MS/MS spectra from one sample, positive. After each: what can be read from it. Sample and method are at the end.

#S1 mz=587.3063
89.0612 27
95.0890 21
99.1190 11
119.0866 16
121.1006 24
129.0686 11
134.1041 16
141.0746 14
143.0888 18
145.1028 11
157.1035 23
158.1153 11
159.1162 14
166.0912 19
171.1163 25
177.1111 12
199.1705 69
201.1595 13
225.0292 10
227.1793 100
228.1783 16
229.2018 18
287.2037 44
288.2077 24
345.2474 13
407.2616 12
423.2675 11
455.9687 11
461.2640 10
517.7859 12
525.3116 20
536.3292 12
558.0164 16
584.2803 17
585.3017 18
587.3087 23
Ion formula probably C29H47O12+. A better scan would help confirm this. RT = 347 s

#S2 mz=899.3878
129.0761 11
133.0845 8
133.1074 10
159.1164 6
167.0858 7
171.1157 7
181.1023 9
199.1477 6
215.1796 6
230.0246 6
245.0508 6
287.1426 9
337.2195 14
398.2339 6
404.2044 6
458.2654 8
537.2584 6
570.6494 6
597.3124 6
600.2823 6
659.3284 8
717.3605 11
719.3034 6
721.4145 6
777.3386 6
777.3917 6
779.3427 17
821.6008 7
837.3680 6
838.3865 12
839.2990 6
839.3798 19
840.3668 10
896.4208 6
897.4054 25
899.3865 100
Ion formula probably C41H64NaO20+. A better scan would help confirm this. RT = 343 s

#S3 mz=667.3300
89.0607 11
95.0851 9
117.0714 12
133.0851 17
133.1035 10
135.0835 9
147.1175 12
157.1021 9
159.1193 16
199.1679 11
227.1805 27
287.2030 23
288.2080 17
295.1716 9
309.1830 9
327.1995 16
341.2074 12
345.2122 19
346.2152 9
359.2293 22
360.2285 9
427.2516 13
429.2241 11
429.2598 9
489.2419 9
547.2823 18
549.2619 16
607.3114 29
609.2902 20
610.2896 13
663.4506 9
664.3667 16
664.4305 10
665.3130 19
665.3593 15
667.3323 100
Ion formula probably C32H52NaO13+. A better scan would help confirm this. RT = 344 s

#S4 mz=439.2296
79.0522 2
81.0744 1
89.0594 2 C4H9O2+
91.0566 2
95.0879 2
99.0844 2
111.1166 2 C8H15+
121.0993 2
133.0619 2 C7H10NaO+
133.0882 4
135.1159 1 C10H15+
146.1006 2
177.1658 3
189.1298 1
199.1701 10 C12H23O2+
200.1766 1
213.0617 1
241.2092 1
259.2066 1 C18H27O+
283.1559 1
317.1461 1
317.2056 2
319.1907 10 C19H27O4+
320.1940 4
351.2773 1
361.2339 2 C20H34NaO4+ (loss of CH2O4)
371.1729 2
377.2289 3 C20H34NaO5+ (loss of CH2O3)
378.1999 1
379.1703 1 C18H28NaO7+ (loss of C3H8O)
379.2122 16 C21H31O6+ (loss of H5NaO2)
380.2100 5
437.1963 4
437.2503 17
437.3369 2
439.2303 100 C21H36NaO8+ (precursor)
Ion formula probably C21H36NaO8+. A better scan would help confirm this. RT = 343 s

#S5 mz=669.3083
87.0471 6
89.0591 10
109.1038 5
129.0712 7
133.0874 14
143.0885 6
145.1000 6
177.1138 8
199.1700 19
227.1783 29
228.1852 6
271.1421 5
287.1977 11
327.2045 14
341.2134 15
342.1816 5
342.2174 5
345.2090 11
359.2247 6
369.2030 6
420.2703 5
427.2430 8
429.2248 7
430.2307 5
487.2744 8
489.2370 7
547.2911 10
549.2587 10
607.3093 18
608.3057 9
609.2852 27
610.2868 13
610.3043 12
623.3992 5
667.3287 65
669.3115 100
Ion formula probably C31H50NaO14+. A better scan would help confirm this. RT = 345 s

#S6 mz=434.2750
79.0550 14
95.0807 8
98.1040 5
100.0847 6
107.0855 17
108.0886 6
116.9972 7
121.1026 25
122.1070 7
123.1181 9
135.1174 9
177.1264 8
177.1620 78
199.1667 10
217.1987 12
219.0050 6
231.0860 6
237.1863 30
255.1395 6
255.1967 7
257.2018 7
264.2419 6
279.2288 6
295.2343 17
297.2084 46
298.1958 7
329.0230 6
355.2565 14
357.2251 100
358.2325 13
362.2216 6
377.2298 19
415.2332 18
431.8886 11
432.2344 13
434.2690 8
Ion formula probably C21H40NO8+. RT = 344 s

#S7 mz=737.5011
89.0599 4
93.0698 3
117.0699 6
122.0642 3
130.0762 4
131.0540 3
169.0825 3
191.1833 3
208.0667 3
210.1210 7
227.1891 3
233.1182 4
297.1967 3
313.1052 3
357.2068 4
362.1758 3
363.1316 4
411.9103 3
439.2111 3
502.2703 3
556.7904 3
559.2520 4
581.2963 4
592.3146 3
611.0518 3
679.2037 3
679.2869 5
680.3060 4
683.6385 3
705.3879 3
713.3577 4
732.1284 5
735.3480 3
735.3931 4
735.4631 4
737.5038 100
Composition C36H74NaO13+; not identified further. Another ion of the same compound would help confirm this. RT = 334 s

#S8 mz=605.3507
89.0596 1 C4H9O2+
133.0862 1
146.0945 1
151.1046 1
155.0708 1 C8H11O3+
161.1156 1
167.0978 1
176.1202 1
177.1141 1
199.1698 3 C12H23O2+
200.1749 2
201.1792 1
219.1342 1 C12H20NaO2+
227.2024 1
267.2732 1
283.1736 1 C12H27O7+
326.2097 1 C18H30O5+•
363.1541 1
366.2890 1
399.7639 1
407.1898 2
415.2537 1 C18H39O10+
433.2047 1 C18H34NaO10+
437.2318 1
442.2661 1
483.2999 1
513.7394 1
547.3470 7
548.3526 3
561.3251 1
602.3016 1
602.4043 2
602.7821 1
603.3235 1
603.3918 2
605.3517 100 C28H54NaO12+ (precursor)
[M+Na]+ of C28H54O12; best candidate, uncertain: CCCCCCCCCC(=O)OCCOCCOCCOCCOCCOCCOCCOCCOCC(=O)O. A better scan would help confirm this. RT = 341 s.
Ranked candidates for C28H54O12 [M+Na]+: CCCCCCCCCC(=O)OCCOCCOCCOCCOCCOCCOCCOCCOCC(=O)O 66%; other 34%

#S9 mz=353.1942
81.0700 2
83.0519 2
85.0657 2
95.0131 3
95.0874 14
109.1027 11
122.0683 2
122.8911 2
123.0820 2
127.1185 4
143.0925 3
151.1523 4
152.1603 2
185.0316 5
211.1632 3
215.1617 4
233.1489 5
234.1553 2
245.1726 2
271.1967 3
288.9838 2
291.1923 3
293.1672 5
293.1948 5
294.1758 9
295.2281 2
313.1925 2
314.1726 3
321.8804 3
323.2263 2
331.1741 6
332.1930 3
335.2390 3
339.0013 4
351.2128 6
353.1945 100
Composition C17H30NaO6+; not identified further. A better scan would help confirm this. RT = 335 s

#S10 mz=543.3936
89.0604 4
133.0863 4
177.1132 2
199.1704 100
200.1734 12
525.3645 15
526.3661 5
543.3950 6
Ion formula probably C36H51N2O2+. Another ion of the same compound would help confirm this. RT = 338 s

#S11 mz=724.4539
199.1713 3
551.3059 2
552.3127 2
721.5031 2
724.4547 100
Ion formula probably C34H68NaO14+. The selected precursor is its M+1 isotope peak. RT = 339 s

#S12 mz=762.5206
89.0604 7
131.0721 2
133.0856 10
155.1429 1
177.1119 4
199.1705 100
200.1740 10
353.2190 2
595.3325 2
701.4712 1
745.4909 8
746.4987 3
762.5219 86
Composition C36H76NO15+; not identified further. RT = 339 s

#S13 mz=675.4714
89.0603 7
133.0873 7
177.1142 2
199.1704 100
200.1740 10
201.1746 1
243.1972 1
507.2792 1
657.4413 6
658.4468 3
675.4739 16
Ion formula probably C32H68NO13+. The selected precursor is its M+1 isotope peak. RT = 339 s

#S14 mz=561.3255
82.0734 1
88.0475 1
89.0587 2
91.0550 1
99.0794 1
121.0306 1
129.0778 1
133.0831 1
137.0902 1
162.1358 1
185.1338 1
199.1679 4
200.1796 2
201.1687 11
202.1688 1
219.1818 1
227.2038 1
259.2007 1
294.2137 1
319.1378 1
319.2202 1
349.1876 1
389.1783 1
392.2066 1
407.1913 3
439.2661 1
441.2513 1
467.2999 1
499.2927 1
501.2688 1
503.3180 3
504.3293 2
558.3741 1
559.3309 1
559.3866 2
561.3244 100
Composition C26H50NaO11+; not identified further. A better scan would help confirm this. RT = 342 s

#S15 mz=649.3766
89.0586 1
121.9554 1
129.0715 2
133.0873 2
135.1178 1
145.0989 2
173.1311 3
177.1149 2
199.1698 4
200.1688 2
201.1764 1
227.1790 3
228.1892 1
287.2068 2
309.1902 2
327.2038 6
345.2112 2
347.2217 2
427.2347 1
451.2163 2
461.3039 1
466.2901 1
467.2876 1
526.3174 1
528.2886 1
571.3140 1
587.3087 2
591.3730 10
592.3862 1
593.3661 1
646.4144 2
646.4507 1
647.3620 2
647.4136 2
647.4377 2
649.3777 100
Ion formula probably C30H58NaO13+. A better scan would help confirm this. RT = 341 s

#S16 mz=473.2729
89.0577 1
91.0598 1
110.1049 1
141.0668 1
152.0601 1
163.1414 1
174.9796 1
175.1439 1
188.1004 1
199.1714 13
200.1739 1
215.1774 1
229.9155 1
232.1285 1
237.1792 1
251.1823 1
251.2018 1
262.2275 1
275.1096 2 C10H20NaO7+
293.2090 1 C16H30NaO3+
301.1320 2
319.1367 15
320.1435 1
321.1407 1
327.2098 1
347.2615 1
353.2163 1 C16H33O8+
401.1845 1
415.2293 1
415.2695 5 C22H39O7+ (loss of H3NaO2)
416.2743 1
455.3507 1
458.3560 1
470.2269 1
470.7717 1
473.2712 100 C22H42NaO9+ (precursor)
[M+Na]+ of C22H42O9; best candidate, uncertain: CCCCCCCCCC(=O)OCCOCCOCCOCCOCCOCC(=O)O. A better scan would help confirm this. RT = 340 s.
Ranked candidates for C22H42O9 [M+Na]+: CCCCCCCCCC(=O)OCCOCCOCCOCCOCCOCC(=O)O 63%; other 37%

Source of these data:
Sample origin: Homo sapiens
Mass spectrometer: maXis impact HD
Study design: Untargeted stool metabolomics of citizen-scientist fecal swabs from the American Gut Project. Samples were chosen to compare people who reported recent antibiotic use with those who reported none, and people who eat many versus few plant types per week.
Extract: 90% ethanol-water
Method: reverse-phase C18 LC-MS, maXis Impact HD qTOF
Material: stool (fecal swab)
Study: American Gut Phase 1 - Metabolomics
MassIVE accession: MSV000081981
